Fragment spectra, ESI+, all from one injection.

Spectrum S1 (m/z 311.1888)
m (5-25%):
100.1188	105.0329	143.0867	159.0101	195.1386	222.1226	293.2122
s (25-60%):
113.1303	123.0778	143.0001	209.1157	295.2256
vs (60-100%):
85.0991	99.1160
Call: Fragments with one fitting formula: 99.1160 C7H15+. Eluted at 5.7 min.

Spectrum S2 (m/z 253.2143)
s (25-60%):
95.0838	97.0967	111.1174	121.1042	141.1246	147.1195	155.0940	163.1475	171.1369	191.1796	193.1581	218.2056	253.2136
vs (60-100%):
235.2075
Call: Fragments with one fitting formula: 163.1475 C12H19+. Eluted at 5.7 min.

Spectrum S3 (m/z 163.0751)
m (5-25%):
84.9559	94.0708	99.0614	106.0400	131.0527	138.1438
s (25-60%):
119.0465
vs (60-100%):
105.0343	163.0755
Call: Composition C10H11O2+; not identified further. This scan alone may not settle the call. Eluted at 5.8 min.

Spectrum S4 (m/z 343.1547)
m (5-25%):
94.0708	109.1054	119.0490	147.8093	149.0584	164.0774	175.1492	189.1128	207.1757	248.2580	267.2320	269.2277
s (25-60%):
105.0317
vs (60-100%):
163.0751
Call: [M+H]+ of C20H22O5; probably Di(propylene glycol) dibenzoate, CC(COCC(C)OC(=O)c1ccccc1)OC(=O)c1ccccc1 or a near isomer. Class: Benzene and substituted derivatives. (p = 0.74). Eluted at 5.8 min.
Annotated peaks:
119.0490: C8H7O+
149.0584: C9H9O2+
163.0751: C10H11O2+
Candidates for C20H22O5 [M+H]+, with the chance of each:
43% Di(propylene glycol) dibenzoate, CC(COCC(C)OC(=O)c1ccccc1)OC(=O)c1ccccc1
8% 3-(3-benzoyloxypropoxy)propyl benzoate, O=C(OCCCOCCCOC(=O)c1ccccc1)c1ccccc1
8% 2-(2-benzoyloxypropoxy)propyl benzoate, CC(COC(=O)c1ccccc1)OCC(C)OC(=O)c1ccccc1
41% not listed

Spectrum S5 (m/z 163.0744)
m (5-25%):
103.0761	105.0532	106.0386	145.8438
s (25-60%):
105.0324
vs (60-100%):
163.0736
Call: Ion formula probably C10H11O2+. This scan alone may not settle the call. Eluted at 5.9 min.

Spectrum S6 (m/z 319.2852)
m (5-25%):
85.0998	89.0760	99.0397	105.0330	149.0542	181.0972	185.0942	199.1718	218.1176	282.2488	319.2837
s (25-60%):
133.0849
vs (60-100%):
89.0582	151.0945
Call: Ion formula probably C18H39O4+. Some main peaks are unassigned, so the spectrum may be mixed. Eluted at 6.0 min.

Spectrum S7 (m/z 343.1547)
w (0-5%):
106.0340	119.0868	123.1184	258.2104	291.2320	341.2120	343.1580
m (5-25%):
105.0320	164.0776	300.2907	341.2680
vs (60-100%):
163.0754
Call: [M+H]+ of C20H22O5; best candidate, uncertain: Di(propylene glycol) dibenzoate, CC(COCC(C)OC(=O)c1ccccc1)OC(=O)c1ccccc1. This scan alone may not settle the call. (p = 0.50). Eluted at 6.5 min.
Annotated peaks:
163.0754: C10H11O2+
Candidates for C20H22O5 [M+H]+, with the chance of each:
50% Di(propylene glycol) dibenzoate, CC(COCC(C)OC(=O)c1ccccc1)OC(=O)c1ccccc1
9% 2-(2-benzoyloxypropoxy)propyl benzoate, CC(COC(=O)c1ccccc1)OCC(C)OC(=O)c1ccccc1
6% 3-(3-benzoyloxypropoxy)propyl benzoate, O=C(OCCCOCCCOC(=O)c1ccccc1)c1ccccc1
35% not listed

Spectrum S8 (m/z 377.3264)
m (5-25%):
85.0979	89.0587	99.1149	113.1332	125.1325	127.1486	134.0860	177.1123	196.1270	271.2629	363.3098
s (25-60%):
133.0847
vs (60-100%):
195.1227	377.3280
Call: Formula candidates: C21H45O5+ 0.54. The first would be C21H44O5 as [M+H]+. Under C21H45O5+: main product ions: 363.3098 C20H43O5+, 271.2629 C17H35O2+, 195.1227 C8H19O5+, 127.1486 C9H19+, 125.1325 C9H17+. Eluted at 6.7 min.

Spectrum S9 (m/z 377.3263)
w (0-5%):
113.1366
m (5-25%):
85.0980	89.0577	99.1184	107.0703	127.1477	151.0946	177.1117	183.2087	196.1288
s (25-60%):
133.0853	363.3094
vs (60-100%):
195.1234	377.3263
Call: Ion formula probably C21H45O5+. Eluted at 6.8 min.

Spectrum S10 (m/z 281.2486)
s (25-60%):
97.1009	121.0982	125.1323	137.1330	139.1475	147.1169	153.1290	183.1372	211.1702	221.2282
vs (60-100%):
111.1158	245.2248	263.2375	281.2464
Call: Composition C18H33O2+; not identified further. Eluted at 7.4 min.

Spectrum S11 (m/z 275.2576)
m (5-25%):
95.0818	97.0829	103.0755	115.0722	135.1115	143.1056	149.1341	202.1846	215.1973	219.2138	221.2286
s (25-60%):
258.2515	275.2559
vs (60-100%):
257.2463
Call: Ion formula probably C16H35O3+. This scan alone may not settle the call. Some main peaks are unassigned, so the spectrum may be mixed. Eluted at 7.8 min.

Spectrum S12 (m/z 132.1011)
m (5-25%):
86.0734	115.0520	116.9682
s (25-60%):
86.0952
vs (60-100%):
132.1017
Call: Tentatively Leucine, CC(C)CC(N)C(=O)O or a related isomer (C6H13NO2, [M+H]+). Class: Carboxylic acids and derivatives. This scan alone may not settle the call. (p = 0.63). Eluted at 8.1 min.
Annotated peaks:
86.0952: C5H12N+
132.1017: precursor
Candidates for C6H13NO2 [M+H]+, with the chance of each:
63% Leucine, CC(C)CC(N)C(=O)O
4% Isoleucine, CCC(C)C(N)C(=O)O
33% not listed

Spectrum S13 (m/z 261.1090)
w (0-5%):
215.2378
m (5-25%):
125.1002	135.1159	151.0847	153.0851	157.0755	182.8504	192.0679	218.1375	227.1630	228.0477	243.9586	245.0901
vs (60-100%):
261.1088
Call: Ion formula probably C13H18NaO4+. Another ion of the same compound would help confirm this. Eluted at 8.1 min.

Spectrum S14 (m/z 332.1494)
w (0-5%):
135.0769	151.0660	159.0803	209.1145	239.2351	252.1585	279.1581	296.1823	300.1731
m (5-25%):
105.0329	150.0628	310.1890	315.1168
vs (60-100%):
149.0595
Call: Ion formula probably C18H22NO5+. This scan alone may not settle the call. (p = 0.79). Eluted at 8.2 min.
Annotated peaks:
105.0329: C7H5O+
149.0595: C9H9O2+

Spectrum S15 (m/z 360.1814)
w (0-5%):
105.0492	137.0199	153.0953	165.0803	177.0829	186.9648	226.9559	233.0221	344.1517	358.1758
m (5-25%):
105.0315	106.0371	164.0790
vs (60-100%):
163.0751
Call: Ion formula probably C20H26NO5+. This scan alone may not settle the call. (p = 0.81). Eluted at 8.6 min.
Annotated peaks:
163.0751: C10H11O2+

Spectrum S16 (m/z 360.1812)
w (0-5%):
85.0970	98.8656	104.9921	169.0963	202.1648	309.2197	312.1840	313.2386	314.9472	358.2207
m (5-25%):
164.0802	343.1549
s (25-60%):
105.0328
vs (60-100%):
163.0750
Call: Ion formula probably C20H26NO5+. This scan alone may not settle the call. (p = 0.89). Eluted at 8.9 min.
Annotated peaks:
105.0328: C7H5O+
163.0750: C10H11O2+

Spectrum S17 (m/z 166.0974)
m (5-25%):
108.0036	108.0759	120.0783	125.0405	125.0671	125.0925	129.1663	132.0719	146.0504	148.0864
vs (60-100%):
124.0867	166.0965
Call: C8H12N3O+; most likely C8H11N3O as [M+H]+. No structure assigned. Class: Organonitrogen compounds. This scan alone may not settle the call. (p = 0.90). Eluted at 9.1 min.
Annotated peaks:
124.0867: C6H10N3+
148.0864: C8H10N3+
166.0965: precursor

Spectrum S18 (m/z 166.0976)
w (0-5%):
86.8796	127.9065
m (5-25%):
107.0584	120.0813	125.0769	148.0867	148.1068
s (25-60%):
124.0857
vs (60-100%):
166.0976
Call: C8H12N3O+; most likely C8H11N3O as [M+H]+. No structure assigned. This scan alone may not settle the call. (p = 0.87). Eluted at 9.1 min.
Annotated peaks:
124.0857: C6H10N3+
148.0867: C8H10N3+
166.0976: precursor
Candidates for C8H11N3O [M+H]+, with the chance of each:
10% N-(2,4-diaminophenyl)acetamide, CC(=O)Nc1ccc(N)cc1N
90% not listed

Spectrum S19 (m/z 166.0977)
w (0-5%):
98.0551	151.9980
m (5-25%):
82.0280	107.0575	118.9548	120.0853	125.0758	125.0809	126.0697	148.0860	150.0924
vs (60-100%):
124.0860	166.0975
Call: Ion formula probably C8H12N3O+. (p = 0.68). Eluted at 9.2 min.
Annotated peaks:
82.0280: C4H4NO+
124.0860: C6H10N3+
148.0860: C8H10N3+
166.0975: precursor
Candidates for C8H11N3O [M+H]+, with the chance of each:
4% CC(=O)Nc1c(N)cccc1N (in silico)
3% CC(=O)Nc1ccc(C)c(N)n1 (in silico)
3% CC(=O)Nc1nc(N)ccc1C (in silico)
90% not listed

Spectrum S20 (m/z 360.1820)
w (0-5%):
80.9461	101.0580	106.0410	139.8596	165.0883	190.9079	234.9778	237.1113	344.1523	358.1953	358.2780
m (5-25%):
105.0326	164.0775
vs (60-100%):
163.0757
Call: [M+NH4]+ of C20H22O5; probably Di(propylene glycol) dibenzoate, CC(COCC(C)OC(=O)c1ccccc1)OC(=O)c1ccccc1 or a near isomer. Class: Benzene and substituted derivatives. This scan alone may not settle the call. (p = 0.79). Eluted at 9.5 min.
Annotated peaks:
105.0326: C7H5O+
163.0757: C10H11O2+
Candidates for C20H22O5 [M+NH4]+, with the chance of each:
46% Di(propylene glycol) dibenzoate, CC(COCC(C)OC(=O)c1ccccc1)OC(=O)c1ccccc1
19% 2-(2-benzoyloxypropoxy)propyl benzoate, CC(COC(=O)c1ccccc1)OCC(C)OC(=O)c1ccccc1
9% 2-(1-benzoyloxypropan-2-yloxy)propyl benzoate, CC(COC(=O)c1ccccc1)OC(C)COC(=O)c1ccccc1
8% 3-(3-benzoyloxypropoxy)propyl benzoate, O=C(OCCCOCCCOC(=O)c1ccccc1)c1ccccc1
18% not listed

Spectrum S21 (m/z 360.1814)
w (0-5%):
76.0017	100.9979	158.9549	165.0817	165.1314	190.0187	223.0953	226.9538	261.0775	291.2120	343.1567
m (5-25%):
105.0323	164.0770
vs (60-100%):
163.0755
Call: Ion formula probably C20H26NO5+. This scan alone may not settle the call. (p = 0.83). Eluted at 9.6 min.
Annotated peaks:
105.0323: C7H5O+
163.0755: C10H11O2+

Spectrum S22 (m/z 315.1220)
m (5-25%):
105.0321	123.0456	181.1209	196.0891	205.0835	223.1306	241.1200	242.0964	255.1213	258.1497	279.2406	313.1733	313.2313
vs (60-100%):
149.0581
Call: C18H19O5+; most likely C18H18O5 as [M+H]+. No structure assigned. This scan alone may not settle the call. (p = 0.75). Eluted at 9.8 min.
Annotated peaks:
105.0321: C7H5O+
149.0581: C9H9O2+
241.1200: C16H17O2+
Candidates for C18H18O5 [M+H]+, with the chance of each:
31% Diethylene glycol dibenzoate, O=C(OCCOCCOC(=O)c1ccccc1)c1ccccc1
69% not listed

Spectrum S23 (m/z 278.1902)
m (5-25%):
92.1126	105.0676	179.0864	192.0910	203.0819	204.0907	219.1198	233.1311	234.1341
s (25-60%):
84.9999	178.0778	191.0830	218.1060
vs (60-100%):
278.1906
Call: Composition C20H24N+; not identified further. Some main peaks are unassigned, so the spectrum may be mixed. Eluted at 9.9 min.

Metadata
Species: Homo sapiens
Mass spectrometer: maXis
Preparation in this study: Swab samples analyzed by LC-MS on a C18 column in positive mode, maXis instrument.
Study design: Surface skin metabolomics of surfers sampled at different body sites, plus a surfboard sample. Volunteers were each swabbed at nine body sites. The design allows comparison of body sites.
Material: skin swab, foot
Method: C18 column, positive mode, maXis
Project: Surferbiome London
Repository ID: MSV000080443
